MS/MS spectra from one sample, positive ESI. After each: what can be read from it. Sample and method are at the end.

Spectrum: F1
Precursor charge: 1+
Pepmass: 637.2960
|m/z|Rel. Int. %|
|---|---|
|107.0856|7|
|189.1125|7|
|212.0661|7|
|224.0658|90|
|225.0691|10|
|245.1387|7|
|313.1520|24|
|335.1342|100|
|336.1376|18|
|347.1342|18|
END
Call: Fragments with one fitting formula: 107.0856 C8H11+. Formula: undetermined. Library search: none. Retention time: 4.5 min.

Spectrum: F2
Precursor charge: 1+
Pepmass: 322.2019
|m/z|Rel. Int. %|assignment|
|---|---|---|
|59.0496|54|C3H7O+|
|95.0856|10|C7H11+|
|109.1015|9|C8H13+|
|113.0599|28|C6H9O2+|
|121.0888|13||
|134.0968|19||
|140.0379|100||
|190.0865|31|C11H12NO2+ (loss of C7H16O2)|
|304.1906|28|C18H26NO3+ (loss of H2O)|
|305.1753|17|C18H25O4+ (loss of NH3)|
END
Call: Ion formula probably C18H28NO4+. This scan alone may not settle the call. Retention time: 4.4 min.

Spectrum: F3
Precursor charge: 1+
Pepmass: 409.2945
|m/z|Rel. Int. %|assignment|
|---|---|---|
|69.0703|100|C5H9+|
|81.0701|29|C6H9+|
|93.0700|34|C7H9+|
|107.0857|29|C8H11+|
|109.1014|31|C8H13+|
|133.1016|41|C10H13+|
|151.1120|26|C10H15O+|
|189.1643|28|C14H21+|
|195.1233|31|C8H19O5+|
|235.1696|38|C15H23O2+ (loss of C9H18O3)|
END
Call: Ion formula probably C24H41O5+. Retention time: 4.8 min.

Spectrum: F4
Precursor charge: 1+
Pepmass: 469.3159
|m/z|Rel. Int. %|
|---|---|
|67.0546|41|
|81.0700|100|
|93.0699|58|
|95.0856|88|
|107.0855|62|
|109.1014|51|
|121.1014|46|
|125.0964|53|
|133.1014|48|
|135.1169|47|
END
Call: Fragments with one fitting formula: 135.1169 C10H15+, 133.1014 C10H13+, 125.0964 C8H13O+, 121.1014 C9H13+, 109.1014 C8H13+, 107.0855 C8H11+, 95.0856 C7H11+, 93.0699 C7H9+, 81.0700 C6H9+, 67.0546 C5H7+. Formula: undetermined. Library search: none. Retention time: 4.5 min.

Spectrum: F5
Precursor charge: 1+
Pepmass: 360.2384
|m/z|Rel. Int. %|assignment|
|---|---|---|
|71.0858|50|C5H11+|
|95.0855|52|C7H11+|
|97.1012|53|C7H13+|
|125.0964|67|C8H13O+|
|153.1275|55|C10H17O+|
|171.1017|55|C9H15O3+ (loss of C9H19NO3)|
|189.1125|100|C9H17O4+ (loss of C9H17NO2)|
|209.1176|100||
|227.1278|75|C12H19O4+ (loss of C6H15NO2)|
|307.1904|69|C18H27O4+ (loss of 2 H2O + NH3)|
END
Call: Ion C18H34NO6+, likely [M+NH4]+ of C18H30O6; structure open. Retention time: 4.4 min.

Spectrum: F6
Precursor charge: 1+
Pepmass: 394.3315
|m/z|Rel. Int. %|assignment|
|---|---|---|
|57.0704|12|C4H9+|
|71.0858|11|C5H11+|
|81.0700|9|C6H9+|
|86.0965|100|C5H12N+|
|89.0597|32||
|95.0855|8|C7H11+|
|132.1022|86|C6H14NO2+|
|133.0863|13||
|195.1232|37||
|378.3007|12|C23H40NO3+ (loss of CH4)|
END
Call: Tentatively the lipid FA 18:2 amide of leucine (C24H43NO3, [M+H]+). Retention time: 6.7 min.

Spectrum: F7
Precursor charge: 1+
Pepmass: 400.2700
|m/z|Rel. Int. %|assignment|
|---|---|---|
|67.0546|31|C5H7+|
|81.0700|100|C6H9+|
|85.0650|30|C5H9O+|
|95.0855|34|C7H11+|
|99.0441|47|C5H7O2+|
|99.0805|74|C6H11O+|
|107.0856|41|C8H11+|
|109.1015|32|C8H13+|
|133.1015|30|C10H13+|
|145.1015|27|C11H13+|
END
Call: Ion C21H38NO6+, likely [M+NH4]+ of C21H34O6; structure open. Retention time: 4.4 min.

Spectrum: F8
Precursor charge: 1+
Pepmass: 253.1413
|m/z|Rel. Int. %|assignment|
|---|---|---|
|57.0703|16|C4H9+ (loss of C8H13NaO4)|
|69.0702|17|C5H9+ (loss of C7H13NaO4)|
|83.0857|23|C6H11+ (loss of C6H11NaO4)|
|87.0441|100|C4H7O2+ (loss of C8H15NaO2)|
|98.9842|15||
|109.1013|14|C8H13+ (loss of C4H9NaO4)|
|121.1015|15|C9H13+ (loss of C3H9NaO4)|
|135.1172|15|C10H15+ (loss of C2H7NaO4)|
|186.9123|15||
|253.1409|15|C12H22NaO4+ (precursor)|
END
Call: Ion C12H22NaO4+, likely [M+Na]+ of C12H22O4; structure open. Another ion of the same compound would help confirm this. Retention time: 5.3 min.

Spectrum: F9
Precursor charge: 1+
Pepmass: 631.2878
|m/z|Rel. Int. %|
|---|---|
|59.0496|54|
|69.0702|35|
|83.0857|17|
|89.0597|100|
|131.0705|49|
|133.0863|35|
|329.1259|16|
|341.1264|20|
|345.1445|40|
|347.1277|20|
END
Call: Fragments with one fitting formula: 133.0863 C6H13O3+, 131.0705 C6H11O3+, 89.0597 C4H9O2+, 83.0857 C6H11+, 69.0702 C5H9+, 59.0496 C3H7O+. Often a marker: 133.0863 (polyethylene glycol unit), 89.0597 (polyethylene glycol unit); isomers are possible. Formula: undetermined. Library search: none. Retention time: 4.5 min.

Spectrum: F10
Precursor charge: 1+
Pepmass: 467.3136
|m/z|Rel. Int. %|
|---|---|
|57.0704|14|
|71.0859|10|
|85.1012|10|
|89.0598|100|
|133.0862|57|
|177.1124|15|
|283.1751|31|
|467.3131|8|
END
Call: Ranked ion formulas (unconfirmed): C23H48O7P+ (84% of fragment height). If right, neutral C23H47O7P, [M+H]+. Assuming C23H48O7P+: main product ions: 177.1124 C8H17O4+, 133.0862 C6H13O3+, 89.0598 C4H9O2+, 85.1012 C6H13+, 71.0859 C5H11+, 57.0704 C4H9+. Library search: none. Retention time: 5.9 min.

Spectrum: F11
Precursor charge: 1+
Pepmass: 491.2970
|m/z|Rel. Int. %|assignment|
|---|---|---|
|69.0703|18|C5H9+|
|81.0701|29|C6H9+|
|93.0700|21|C7H9+|
|95.0856|28|C7H11+|
|107.0857|31|C8H11+|
|109.1014|24|C8H13+|
|125.0965|23|C8H13O+|
|159.1170|18|C12H15+|
|357.2781|27||
|491.2973|100|C23H43N2O9+ (precursor)|
END
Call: Ion formula probably C23H43N2O9+. Another ion of the same compound would help confirm this. Retention time: 4.4 min.

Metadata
Organism or sample type: Homo sapiens
Mass spectrometer: Q Exactive
Study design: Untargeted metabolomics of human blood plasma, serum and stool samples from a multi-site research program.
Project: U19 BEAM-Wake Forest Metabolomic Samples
